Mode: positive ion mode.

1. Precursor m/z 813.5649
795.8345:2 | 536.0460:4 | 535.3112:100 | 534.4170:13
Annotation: Tentative composition C53H73N4O3+. This scan alone may not settle the call. Elutes at 1557 s.

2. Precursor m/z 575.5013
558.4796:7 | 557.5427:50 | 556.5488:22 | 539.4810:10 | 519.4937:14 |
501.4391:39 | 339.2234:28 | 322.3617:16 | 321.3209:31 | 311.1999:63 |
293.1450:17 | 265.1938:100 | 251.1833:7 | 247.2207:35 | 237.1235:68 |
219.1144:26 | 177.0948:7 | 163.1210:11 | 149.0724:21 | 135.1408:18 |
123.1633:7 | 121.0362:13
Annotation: Tentative composition C37H67O4+. This scan alone may not settle the call. Elutes at 1544 s.

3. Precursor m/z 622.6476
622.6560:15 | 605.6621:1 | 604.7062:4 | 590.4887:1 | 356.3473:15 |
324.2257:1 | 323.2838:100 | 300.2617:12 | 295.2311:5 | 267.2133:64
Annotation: Tentative composition C41H84NO2+. This scan alone may not settle the call. Elutes at 1524 s.

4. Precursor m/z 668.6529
650.6431:100 (C42H84NO3+) | 649.6299:7 | 632.6337:25 (C42H82NO2+) | 440.4453:15 (C28H58NO2+) | 423.4190:6 (C28H55O2+) |
412.4142:15 (C26H54NO2+) | 394.4398:5 (C27H56N+) | 368.3877:23 (C24H50NO+) | 366.4084:6 (C25H52N+) | 318.2993:27 (C18H40NO3+) |
301.2928:11 | 300.2889:85 (C18H38NO2+) | 283.2818:14 | 282.2785:93 (C18H36NO+) | 270.2796:4 (C17H36NO+) |
266.2559:4 | 265.2525:21 (C18H33O+) | 264.2679:61 (C18H34N+) | 252.2680:9 (C17H34N+) | 109.1008:3 |
97.1007:4 | 95.0850:5 (C7H11+)
Annotation: Probably Cer 42:0;O3, C42H85NO4, as [M+H]+. Elutes at 1524 s.

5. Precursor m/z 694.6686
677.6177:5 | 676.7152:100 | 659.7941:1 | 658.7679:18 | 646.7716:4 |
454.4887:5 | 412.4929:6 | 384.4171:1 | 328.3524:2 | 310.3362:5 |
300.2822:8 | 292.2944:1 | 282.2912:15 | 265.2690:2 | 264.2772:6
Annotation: The ion is C44H88NO4+. This scan alone may not settle the call. Some main peaks are unassigned, so the spectrum may be mixed. Elutes at 1534 s.

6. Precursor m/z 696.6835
678.6745:100 (C44H88NO3+) | 660.6645:21 (C44H86NO2+) | 642.6559:2 | 454.4607:16 (C29H60NO2+) | 408.4555:8 (C28H58N+) |
396.4189:16 (C26H54NO+) | 368.3888:2 | 346.3311:2 | 328.3203:6 (C20H42NO2+) | 318.2993:21 (C18H40NO3+) |
310.3099:5 (C20H40NO+) | 300.2889:52 (C18H38NO2+) | 292.2996:3 | 282.2785:49 (C18H36NO+) | 270.2785:2 |
265.2519:12 (C18H33O+) | 264.2679:33 (C18H34N+) | 252.2681:4 (C17H34N+) | 123.1165:1 | 109.1007:2 |
97.1007:2 | 95.0851:3
Annotation: A weak lead: Cer 44:0;O3, C44H89NO4, [M+H]+. Elutes at 1552 s.

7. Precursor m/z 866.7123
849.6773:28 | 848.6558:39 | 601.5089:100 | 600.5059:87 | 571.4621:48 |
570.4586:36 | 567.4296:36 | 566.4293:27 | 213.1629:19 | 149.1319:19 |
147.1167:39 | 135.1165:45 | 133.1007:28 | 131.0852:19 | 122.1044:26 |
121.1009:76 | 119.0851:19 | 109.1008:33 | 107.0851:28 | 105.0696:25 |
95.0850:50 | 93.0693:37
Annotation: Tentative composition C55H94NO6+. What was isolated is the M+2 isotope of that ion. Elutes at 1561 s.

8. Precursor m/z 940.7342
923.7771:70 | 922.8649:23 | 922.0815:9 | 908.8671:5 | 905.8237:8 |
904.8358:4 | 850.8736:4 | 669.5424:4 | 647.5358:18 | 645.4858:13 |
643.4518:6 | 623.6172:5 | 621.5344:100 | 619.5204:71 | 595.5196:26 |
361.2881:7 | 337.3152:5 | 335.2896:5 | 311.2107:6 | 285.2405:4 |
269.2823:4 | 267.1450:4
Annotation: Tentative composition C61H98NO6+. Elutes at 1563 s.

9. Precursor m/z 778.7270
760.7164:100 (C49H94NO4+) | 742.7063:55 (C49H92NO3+) | 724.6955:9 (C49H90NO2+) | 424.3772:6 (C26H50NO3+) | 414.3933:4 (C25H52NO3+) |
410.3980:24 (C26H52NO2+) | 396.3824:50 (C25H50NO2+) | 392.3878:48 (C26H50NO+) | 378.3724:97 (C25H48NO+) | 375.3607:5 (C26H47O+) |
374.3775:31 (C26H48N+) | 366.3723:4 (C24H48NO+) | 362.3774:6 (C25H48N+) | 361.3460:9 (C25H45O+) | 360.3617:58 (C25H46N+) |
348.3616:12 (C24H46N+) | 343.3358:4 | 123.1166:4 (C9H15+) | 121.1010:3 | 109.1007:8 (C8H13+) |
97.1006:5 (C7H13+) | 95.0850:9 (C7H11+)
Annotation: A weak lead: Cer 49:2;O4, C49H95NO5, [M+H]+. Elutes at 1550 s.

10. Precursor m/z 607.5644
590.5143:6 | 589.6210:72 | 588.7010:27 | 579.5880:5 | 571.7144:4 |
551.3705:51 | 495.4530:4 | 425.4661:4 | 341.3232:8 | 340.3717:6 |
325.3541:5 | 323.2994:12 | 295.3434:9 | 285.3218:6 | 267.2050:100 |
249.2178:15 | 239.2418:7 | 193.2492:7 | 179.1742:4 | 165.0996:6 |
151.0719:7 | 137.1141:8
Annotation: The ion is C39H75O4+. This scan alone may not settle the call. Elutes at 1521 s.

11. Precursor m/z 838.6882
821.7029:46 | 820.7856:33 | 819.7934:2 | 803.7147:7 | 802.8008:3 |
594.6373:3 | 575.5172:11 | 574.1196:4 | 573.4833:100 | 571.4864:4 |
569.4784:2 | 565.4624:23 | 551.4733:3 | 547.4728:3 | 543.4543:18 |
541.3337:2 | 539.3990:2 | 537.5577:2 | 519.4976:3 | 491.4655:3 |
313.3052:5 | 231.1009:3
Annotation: Tentative composition C53H92NO6+. Elutes at 1563 s.

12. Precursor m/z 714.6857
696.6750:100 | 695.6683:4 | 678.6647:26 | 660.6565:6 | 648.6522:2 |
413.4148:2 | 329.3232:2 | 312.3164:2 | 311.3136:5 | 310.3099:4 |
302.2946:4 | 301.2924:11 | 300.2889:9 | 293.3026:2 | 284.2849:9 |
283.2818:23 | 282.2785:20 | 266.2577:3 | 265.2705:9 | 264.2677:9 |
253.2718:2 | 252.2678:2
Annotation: The ion is C44H90NO5+. What was isolated is the M+2 isotope of that ion. Elutes at 1536 s.

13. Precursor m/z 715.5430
715.5444:100 (C51H71O2+ (precursor)) | 697.6716:14 | 696.6702:14 | 529.4767:4 (C39H61+) | 227.1063:19 (C15H15O2+) |
225.0907:11 (C15H13O2+) | 203.1790:4 (C15H23+) | 201.1637:4 (C15H21+) | 187.0751:32 (C12H11O2+) | 177.1639:4 (C13H21+) |
163.1479:4 (C12H19+) | 161.1324:5 (C12H17+) | 149.1322:9 (C11H17+) | 147.1166:6 (C11H15+) | 137.1323:5 (C10H17+) |
135.1165:6 (C10H15+) | 133.1009:4 (C10H13+) | 123.1165:8 (C9H15+) | 121.1009:7 (C9H13+) | 109.1008:11 (C8H13+) |
107.0851:5 (C8H11+) | 95.0851:9 (C7H11+)
Annotation: Tentative composition C51H71O2+. Elutes at 1529 s.

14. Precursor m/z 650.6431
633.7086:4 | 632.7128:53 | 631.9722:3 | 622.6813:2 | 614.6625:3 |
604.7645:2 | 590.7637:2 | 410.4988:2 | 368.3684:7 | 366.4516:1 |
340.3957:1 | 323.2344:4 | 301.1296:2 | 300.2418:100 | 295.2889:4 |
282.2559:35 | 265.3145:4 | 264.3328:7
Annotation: Tentative composition C42H84NO3+. This scan alone may not settle the call. Elutes at 1555 s.

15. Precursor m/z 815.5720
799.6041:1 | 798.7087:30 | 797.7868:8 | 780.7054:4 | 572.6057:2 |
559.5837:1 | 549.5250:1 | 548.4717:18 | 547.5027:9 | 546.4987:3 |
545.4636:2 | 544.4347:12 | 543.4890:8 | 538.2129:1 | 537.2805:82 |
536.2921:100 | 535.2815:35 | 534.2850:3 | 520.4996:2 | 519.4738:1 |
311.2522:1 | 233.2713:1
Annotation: Tentative composition C53H73N4O3+. What was isolated is the M+2 isotope of that ion. Elutes at 1561 s.

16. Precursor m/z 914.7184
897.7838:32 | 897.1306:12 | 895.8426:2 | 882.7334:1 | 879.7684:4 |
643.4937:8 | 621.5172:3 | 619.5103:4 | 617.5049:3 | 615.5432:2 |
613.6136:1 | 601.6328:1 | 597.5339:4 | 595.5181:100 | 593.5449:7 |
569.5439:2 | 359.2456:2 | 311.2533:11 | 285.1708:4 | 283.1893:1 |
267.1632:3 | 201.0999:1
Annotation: The ion is C59H96NO6+. Class: Glycerolipids. This scan alone may not settle the call. Elutes at 1546 s.

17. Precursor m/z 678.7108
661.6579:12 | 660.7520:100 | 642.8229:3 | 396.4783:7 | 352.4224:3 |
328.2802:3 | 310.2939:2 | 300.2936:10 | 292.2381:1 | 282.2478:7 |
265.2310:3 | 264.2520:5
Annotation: Tentative composition C45H92NO2+. This scan alone may not settle the call. Elutes at 1552 s.

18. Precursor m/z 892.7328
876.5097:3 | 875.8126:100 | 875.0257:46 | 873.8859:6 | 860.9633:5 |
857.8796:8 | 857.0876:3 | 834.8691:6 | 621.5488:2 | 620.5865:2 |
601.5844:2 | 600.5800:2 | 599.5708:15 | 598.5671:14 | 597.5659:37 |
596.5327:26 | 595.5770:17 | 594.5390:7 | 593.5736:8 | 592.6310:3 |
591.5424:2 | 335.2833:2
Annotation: Tentative composition C57H98NO6+. This scan alone may not settle the call. Elutes at 1554 s.

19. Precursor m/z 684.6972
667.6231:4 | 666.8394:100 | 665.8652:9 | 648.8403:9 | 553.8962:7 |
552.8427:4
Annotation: Reads as inorganic or metal-containing ion. Elutes at 1559 s.

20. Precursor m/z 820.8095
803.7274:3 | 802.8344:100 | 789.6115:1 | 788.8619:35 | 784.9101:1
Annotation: The ion is C53H106NO4+. This scan alone may not settle the call. Some main peaks are unassigned, so the spectrum may be mixed. Elutes at 1525 s.

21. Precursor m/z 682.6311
664.6639:100 | 663.6510:11 | 646.6280:27 | 628.5955:5 | 457.3299:4 |
384.3830:7 (C24H50NO2+) | 382.4062:4 | 318.2997:11 (C18H40NO3+) | 314.3050:8 (C19H40NO2+) | 301.2929:7 |
300.2890:32 (C18H38NO2+) | 298.2735:18 (C18H36NO2+) | 296.2944:8 (C19H38NO+) | 283.2821:9 | 282.2787:42 (C18H36NO+) |
280.2628:31 (C18H34NO+) | 278.2836:5 (C19H36N+) | 265.2541:9 | 264.2680:19 (C18H34N+) | 263.2362:8 (C18H31O+) |
262.2526:21 (C18H32N+) | 245.2264:5 (C18H29+)
Annotation: Tentative composition C42H84NO5+. Elutes at 1527 s.

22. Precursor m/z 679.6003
679.6014:100 (C46H79O3+ (precursor)) | 660.7038:3 | 473.3983:3 (C31H53O3+) | 423.3615:7 (C30H47O+) | 405.3511:2 (C30H45+) |
366.3723:3 | 352.3936:3 | 323.3303:7 (C22H43O+) | 300.2890:2 | 287.2364:8 (C20H31O+) |
233.1895:8 (C16H25O+) | 215.1790:3 (C16H23+) | 191.1790:4 (C14H23+) | 189.1635:4 (C14H21+) | 177.1634:4 (C13H21+) |
175.1475:2 (C13H19+) | 161.1324:2 (C12H17+) | 135.1166:4 (C10H15+) | 123.1166:2 (C9H15+) | 121.1008:2 (C9H13+) |
109.1009:2 (C8H13+) | 95.0850:3 (C7H11+)
Annotation: Tentatively CCCCCCCCCCCCCCCC(=O)OC1CCC2(C)C(CCC3(C)C2C(=O)C=C2C4C(C)C(C)CCC4(C)CCC23C)C1(C)C or a related isomer (C46H78O3, [M+H]+). Elutes at 1562 s.

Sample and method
Source given for the study: soil microbial community
Mass spectrometer: LTQ Orbitrap Velos Pro
Study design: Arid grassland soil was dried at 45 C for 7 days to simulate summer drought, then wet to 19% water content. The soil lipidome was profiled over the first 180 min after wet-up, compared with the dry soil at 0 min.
Sample: time: 10 min after wet-up; method: LC-MS/MS positive mode, reversed-phase lipidomics; treatment: rewetting with water to 19% gravimetric water; material: arid grassland soil
Study: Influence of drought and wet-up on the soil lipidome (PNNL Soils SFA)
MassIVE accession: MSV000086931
